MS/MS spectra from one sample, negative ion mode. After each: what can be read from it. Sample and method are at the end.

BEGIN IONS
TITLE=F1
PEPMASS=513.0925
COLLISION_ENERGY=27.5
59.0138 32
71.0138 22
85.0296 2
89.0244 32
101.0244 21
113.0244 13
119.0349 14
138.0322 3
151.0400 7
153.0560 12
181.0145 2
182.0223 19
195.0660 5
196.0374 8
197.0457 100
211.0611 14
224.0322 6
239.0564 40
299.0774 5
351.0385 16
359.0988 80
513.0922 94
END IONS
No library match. No confident formula. By mass alone: 153.0560 C8H9O3-, 113.0244 C5H5O3-, 101.0244 C4H5O3-, 89.0244 C3H5O3-, 71.0138 C3H3O2-, 59.0138 C2H3O2-.

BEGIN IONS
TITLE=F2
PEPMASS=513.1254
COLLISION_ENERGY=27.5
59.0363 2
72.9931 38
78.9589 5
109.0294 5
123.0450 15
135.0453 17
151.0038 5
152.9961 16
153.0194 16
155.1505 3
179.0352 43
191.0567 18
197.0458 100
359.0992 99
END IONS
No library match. Formula candidates: C16H26N4O13P- (score 0.12, explains 97%). By mass alone: 123.0450 C7H7O2-, 72.9931 C2HO3-.

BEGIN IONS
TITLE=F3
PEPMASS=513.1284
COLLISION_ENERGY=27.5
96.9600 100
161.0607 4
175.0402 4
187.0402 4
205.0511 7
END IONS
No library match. Formula candidates: C19H29O14S- (score 0.17, explains 100%).

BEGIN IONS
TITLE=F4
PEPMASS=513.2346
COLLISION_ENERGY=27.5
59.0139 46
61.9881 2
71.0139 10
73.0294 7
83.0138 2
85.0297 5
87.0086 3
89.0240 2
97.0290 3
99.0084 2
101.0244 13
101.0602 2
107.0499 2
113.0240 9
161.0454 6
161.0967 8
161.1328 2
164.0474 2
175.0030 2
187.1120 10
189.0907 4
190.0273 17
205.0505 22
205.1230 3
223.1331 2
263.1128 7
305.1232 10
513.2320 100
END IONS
Best ion formula, uncertain: C25H37O11-.
Annotated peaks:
513.2320 = C25H37O11- precursor
305.1232 = C13H21O8-
263.1128 = C11H19O7-
205.1230 = C13H17O2-
205.0505 = C11H9O4-
190.0273 = C10H6O4-•
187.1120 = C13H15O-
161.1328 = C12H17-
161.0967 = C11H13O-
161.0454 = C6H9O5-
113.0240 = C5H5O3-
101.0602 = C5H9O2-
101.0244 = C4H5O3-
99.0084 = C4H3O3-
97.0290 = C5H5O2-
89.0240 = C3H5O3-
87.0086 = C3H3O3-
85.0297 = C4H5O2-
83.0138 = C4H3O2-
73.0294 = C3H5O2-
71.0139 = C3H3O2-
59.0139 = C2H3O2-

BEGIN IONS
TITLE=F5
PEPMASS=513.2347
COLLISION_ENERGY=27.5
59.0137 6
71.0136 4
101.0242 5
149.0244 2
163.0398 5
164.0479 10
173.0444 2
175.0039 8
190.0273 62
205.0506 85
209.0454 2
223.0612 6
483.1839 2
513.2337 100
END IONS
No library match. Formula candidates: C25H37O11- (score 0.88, explains 90%). If right, neutral C25H38O11, [M-H]-. If C25H37O11-: peaks explained: 223.0612 C11H11O5-, 205.0506 C11H9O4-, 163.0398 C9H7O3-, 101.0242 C4H5O3-, 71.0136 C3H3O2-, 59.0137 C2H3O2-.

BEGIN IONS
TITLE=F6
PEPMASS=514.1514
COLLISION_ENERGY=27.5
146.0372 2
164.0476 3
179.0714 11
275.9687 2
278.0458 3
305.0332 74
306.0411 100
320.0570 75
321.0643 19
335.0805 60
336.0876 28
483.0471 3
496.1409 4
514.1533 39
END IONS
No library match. Formula candidates: C29H24NO8- (score 0.87, explains 95%). If right, neutral C29H25NO8, [M-H]-. If C29H24NO8-: fragments: 336.0876 C19H14NO5-, 320.0570 C18H10NO5-, 179.0714 C10H11O3-.

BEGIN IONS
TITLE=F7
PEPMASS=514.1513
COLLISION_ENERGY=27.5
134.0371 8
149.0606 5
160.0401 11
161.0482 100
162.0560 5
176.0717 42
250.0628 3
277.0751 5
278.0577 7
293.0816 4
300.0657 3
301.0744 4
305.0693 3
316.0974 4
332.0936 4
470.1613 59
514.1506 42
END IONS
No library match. Formula candidates: C29H24NO8- (score 0.79, explains 100%). If right, neutral C29H25NO8, [M-H]-. If C29H24NO8-: fragments: 470.1613 C28H24NO6-, 332.0936 C20H14NO4-, 176.0717 C10H10NO2-, 162.0560 C9H8NO2-, 160.0401 C9H6NO2-, 149.0606 C9H9O2-. Losses from the precursor: CO2 to 470.1613.

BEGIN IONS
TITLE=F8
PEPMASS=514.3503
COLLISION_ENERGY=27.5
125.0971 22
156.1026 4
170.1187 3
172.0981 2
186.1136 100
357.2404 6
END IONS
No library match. Formula candidates: C26H48N3O7- (score 0.49, explains 100%). By mass alone: 125.0971 C8H13O-.

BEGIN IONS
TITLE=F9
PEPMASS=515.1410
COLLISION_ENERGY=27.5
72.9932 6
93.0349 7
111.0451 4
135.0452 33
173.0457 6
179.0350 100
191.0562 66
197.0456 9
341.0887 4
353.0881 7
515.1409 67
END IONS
Tentatively O=C(C=Cc1ccc(OC2OC(CO)C(O)C(O)C2O)c(O)c1)OC1CC(O)(C(=O)O)CC(O)C1O or a related isomer (C22H28O14, [M-H]-).
Annotated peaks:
515.1409 = C22H27O14- precursor
353.0881 = C16H17O9- (loss of C6H10O5)
341.0887 = C15H17O9- (loss of C7H10O5)
197.0456 = C9H9O5-
191.0562 = C7H11O6-
179.0350 = C9H7O4-
173.0457 = C7H9O5-
135.0452 = C8H7O2-
93.0349 = C6H5O-
72.9932 = C2HO3-
Structure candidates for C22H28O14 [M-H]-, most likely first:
9% O=C(C=Cc1ccc(OC2OC(CO)C(O)C(O)C2O)c(O)c1)OC1CC(O)(C(=O)O)CC(O)C1O
9% 4-O-(4-O-glucopyranosylcaffeoyl)quinic acid, O=C(C=Cc1ccc(OC2OC(CO)C(O)C(O)C2O)c(O)c1)OC1C(O)CC(O)(C(=O)O)CC1O
82% something else

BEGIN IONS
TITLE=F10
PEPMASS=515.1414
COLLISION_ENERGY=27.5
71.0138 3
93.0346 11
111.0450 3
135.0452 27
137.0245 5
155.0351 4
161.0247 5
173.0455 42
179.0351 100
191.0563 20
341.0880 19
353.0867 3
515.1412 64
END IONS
Tentatively O=C(C=Cc1ccc(OC2OC(CO)C(O)C(O)C2O)c(O)c1)OC1CC(O)(C(=O)O)CC(O)C1O or a related isomer (C22H28O14, [M-H]-).
Annotated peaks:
515.1412 = C22H27O14- precursor
341.0880 = C15H17O9- (loss of C7H10O5)
191.0563 = C7H11O6-
179.0351 = C9H7O4-
173.0455 = C7H9O5-
161.0247 = C9H5O3-
137.0245 = C7H5O3-
135.0452 = C8H7O2-
93.0346 = C6H5O-
Structure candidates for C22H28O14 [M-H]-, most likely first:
9% O=C(C=Cc1ccc(OC2OC(CO)C(O)C(O)C2O)c(O)c1)OC1CC(O)(C(=O)O)CC(O)C1O
9% 4-O-(4-O-glucopyranosylcaffeoyl)quinic acid, O=C(C=Cc1ccc(OC2OC(CO)C(O)C(O)C2O)c(O)c1)OC1C(O)CC(O)(C(=O)O)CC1O
82% something else

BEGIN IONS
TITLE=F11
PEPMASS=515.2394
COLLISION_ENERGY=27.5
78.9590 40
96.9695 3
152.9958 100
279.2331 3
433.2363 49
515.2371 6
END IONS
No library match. Formula candidates: C25H40O9P- (score 0.26, explains 100%).

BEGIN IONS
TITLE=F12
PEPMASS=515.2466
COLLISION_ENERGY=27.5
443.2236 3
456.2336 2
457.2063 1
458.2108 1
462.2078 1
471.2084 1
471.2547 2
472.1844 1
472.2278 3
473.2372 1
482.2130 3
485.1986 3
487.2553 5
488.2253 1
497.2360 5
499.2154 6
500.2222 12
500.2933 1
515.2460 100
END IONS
Best ion formula, uncertain: C30H32FN4O3-.
Annotated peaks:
515.2460 = C30H32FN4O3- precursor
500.2222 = C29H29FN4O3-•
499.2154 = C29H28FN4O3- (loss of CH4)
497.2360 = C30H30FN4O2- (loss of H2O)
488.2253 = C28H29FN4O3-•
485.1986 = C28H26FN4O3- (loss of C2H6)
482.2130 = C29H27FN4O2-•
473.2372 = C28H30FN4O2- (loss of C2H2O)
471.2084 = C29H28FN2O3- (loss of CH4N2)
443.2236 = C30H27N4- (loss of H5FO3)
Structure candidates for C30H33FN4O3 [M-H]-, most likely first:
5% CCOC(=O)N1CCC(N2c3nc(Cc4ccc(OC)c(F)c4)c4[nH]c5ccccc5c4c3CC2C)CC1
5% CCOC(=O)N1CCC(N2CCCc3c2nc(Cc2ccc(OC)c(F)c2)c2[nH]c4ccccc4c32)CC1
3% CCC(=O)c1cc(-c2ccc(OC)c(F)c2)nc2c1[nH]c1cc(N3CCC(N4CCOCC4)CC3)ccc12
3% COc1cc2c(=O)c3c4ccc(C#N)cc4[nH]c3n(C(C)C)c2c(F)c1C1CCN(C2CCOCC2)CC1
84% something else

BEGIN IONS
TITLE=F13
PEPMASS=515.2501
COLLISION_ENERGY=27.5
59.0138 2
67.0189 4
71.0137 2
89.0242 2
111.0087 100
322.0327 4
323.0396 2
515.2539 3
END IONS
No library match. Formula candidates: C25H39O11- (score 0.88, explains 68%). If right, neutral C25H40O11, [M-H]-. By mass alone: 111.0087 C5H3O3-.

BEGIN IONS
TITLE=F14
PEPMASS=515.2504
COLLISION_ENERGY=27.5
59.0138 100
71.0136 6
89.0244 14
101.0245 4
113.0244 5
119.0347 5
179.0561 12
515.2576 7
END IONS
Best ion formula, uncertain: C25H39O11-.
Annotated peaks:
179.0561 = C6H11O6-
119.0347 = C4H7O4-
113.0244 = C5H5O3-
89.0244 = C3H5O3-
71.0136 = C3H3O2-
59.0138 = C2H3O2-

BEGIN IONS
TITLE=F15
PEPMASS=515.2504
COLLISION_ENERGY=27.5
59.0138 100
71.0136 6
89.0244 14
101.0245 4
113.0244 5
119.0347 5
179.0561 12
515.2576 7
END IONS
Best ion formula, uncertain: C25H39O11-.
Annotated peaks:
179.0561 = C6H11O6-
119.0347 = C4H7O4-
113.0244 = C5H5O3-
89.0244 = C3H5O3-
71.0136 = C3H3O2-
59.0138 = C2H3O2-

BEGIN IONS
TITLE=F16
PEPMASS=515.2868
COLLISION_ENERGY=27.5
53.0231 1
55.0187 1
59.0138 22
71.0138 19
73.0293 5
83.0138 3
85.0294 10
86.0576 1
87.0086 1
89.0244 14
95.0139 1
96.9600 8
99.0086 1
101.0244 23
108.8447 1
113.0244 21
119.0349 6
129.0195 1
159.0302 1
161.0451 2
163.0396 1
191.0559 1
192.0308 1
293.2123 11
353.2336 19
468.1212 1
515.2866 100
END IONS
Ion C26H43O10-, likely [M-H]- of C26H44O10; structure open.
Annotated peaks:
515.2866 = C26H43O10- precursor
353.2336 = C20H33O5- (loss of C6H10O5)
293.2123 = C18H29O3-
191.0559 = C7H11O6-
161.0451 = C6H9O5-
159.0302 = C6H7O5-
119.0349 = C4H7O4-
113.0244 = C5H5O3-
101.0244 = C4H5O3-
99.0086 = C4H3O3-
89.0244 = C3H5O3-
87.0086 = C3H3O3-
85.0294 = C4H5O2-
83.0138 = C4H3O2-
73.0293 = C3H5O2-
71.0138 = C3H3O2-
59.0138 = C2H3O2-

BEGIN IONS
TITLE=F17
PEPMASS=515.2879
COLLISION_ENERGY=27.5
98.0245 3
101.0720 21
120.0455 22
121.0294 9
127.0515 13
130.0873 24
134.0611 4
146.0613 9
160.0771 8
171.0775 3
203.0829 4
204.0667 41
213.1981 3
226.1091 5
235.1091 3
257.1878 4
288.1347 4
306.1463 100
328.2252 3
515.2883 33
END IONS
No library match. Formula candidates: C27H39N4O6- (score 0.24, explains 100%). By mass alone: 130.0873 C6H12NO2-, 127.0515 C5H7N2O2-, 101.0720 C4H9N2O-.

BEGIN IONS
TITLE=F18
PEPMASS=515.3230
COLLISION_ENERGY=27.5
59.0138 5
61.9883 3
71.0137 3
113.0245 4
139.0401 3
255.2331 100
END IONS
Best ion formula, uncertain: C27H47O9-.
Annotated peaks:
255.2331 = C16H31O2-
113.0245 = C5H5O3-
59.0138 = C2H3O2-

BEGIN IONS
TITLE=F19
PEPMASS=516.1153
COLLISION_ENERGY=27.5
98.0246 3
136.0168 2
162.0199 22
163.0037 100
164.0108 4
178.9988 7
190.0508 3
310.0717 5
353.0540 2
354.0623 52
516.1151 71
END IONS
Best ion formula, uncertain: C24H22NO12-.
Annotated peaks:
516.1151 = C24H22NO12- precursor
354.0623 = C18H12NO7- (loss of C6H10O5)
310.0717 = C17H12NO5-

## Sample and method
Source given for the study: Coptis chinensis
Instrument: Q Exactive
Data set: Reference metabolome of Coptis chinensis, several tissues, redundant spectra removed
